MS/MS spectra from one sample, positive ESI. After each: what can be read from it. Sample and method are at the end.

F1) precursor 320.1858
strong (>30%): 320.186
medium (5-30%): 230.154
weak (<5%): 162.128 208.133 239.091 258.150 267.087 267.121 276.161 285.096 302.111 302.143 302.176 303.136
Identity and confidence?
Best ion formula, uncertain: C18H26NO4+. (p = 0.83). It comes off at 142 s.
Peaks:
  m/z 162.128 C11H16N+
  m/z 208.133 C12H18NO2+
  m/z 230.154 C15H20NO+ (loss of C3H6O3)
  m/z 258.150 C16H20NO2+ (loss of C2H6O2)
  m/z 276.161 C16H22NO3+ (loss of C2H4O)
  m/z 302.176 C18H24NO3+ (loss of H2O)
  m/z 320.186 C18H26NO4+ (precursor)

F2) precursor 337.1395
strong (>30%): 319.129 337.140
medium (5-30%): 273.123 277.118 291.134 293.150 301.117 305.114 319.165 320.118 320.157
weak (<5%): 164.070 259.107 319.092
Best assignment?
Ion C16H21N2O6+, likely [M+H]+ of C16H20N2O6; structure open. (p = 0.77). It comes off at 141 s.
Peaks:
  m/z 164.070 C9H10NO2+
  m/z 259.107 C14H15N2O3+ (loss of C2H6O3)
  m/z 277.118 C14H17N2O4+ (loss of C2H4O2)
  m/z 291.134 C15H19N2O4+ (loss of CH2O2)
  m/z 293.150 C15H21N2O4+ (loss of CO2)
  m/z 305.114 C15H17N2O5+ (loss of CH4O)
  m/z 319.129 C16H19N2O5+ (loss of H2O)
  m/z 337.140 C16H21N2O6+ (precursor)

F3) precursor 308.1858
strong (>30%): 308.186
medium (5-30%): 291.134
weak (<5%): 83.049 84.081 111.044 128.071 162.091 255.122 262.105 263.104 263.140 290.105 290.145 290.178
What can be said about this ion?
Best ion formula, uncertain: C17H26NO4+. This scan alone may not settle the call. It comes off at 141 s.

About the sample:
Source given for the study: Ocean Environmental Samples
Mass spectrometer: Q Exactive
Study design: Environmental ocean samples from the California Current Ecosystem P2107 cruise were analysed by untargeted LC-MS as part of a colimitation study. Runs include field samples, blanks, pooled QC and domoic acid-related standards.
This injection: method: Q Exactive
Study: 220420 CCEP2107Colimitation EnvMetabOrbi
Tags: Ocean
MassIVE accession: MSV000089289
